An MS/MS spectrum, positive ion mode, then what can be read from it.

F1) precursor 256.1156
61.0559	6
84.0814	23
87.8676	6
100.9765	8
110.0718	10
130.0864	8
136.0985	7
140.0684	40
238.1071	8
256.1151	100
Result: Ion formula probably C10H19NNaO5+. This scan alone may not settle the call. Retention 98 s.
Annotated peaks: 84.0814 C5H10N+ (loss of C5H9NaO5); 130.0864 C6H12NO2+ (loss of C4H7NaO3); 140.0684 C5H11NNaO2+ (loss of C5H8O3); 256.1151 C10H19NNaO5+ (precursor)

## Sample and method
Species: Rattus norvegicus
MS platform: Q Exactive
Material: feces
Treatment: prebiotic diet (GOS and polydextrose)
Method: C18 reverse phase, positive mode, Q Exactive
Strain: Sprague Dawley
Latitude and longitude as deposited: 42.06 N, 87.67 W
Time: time point 1
Extract: methanol-water methanol-water (1:1)
Data set: ONR Primary - Stool and Plasma
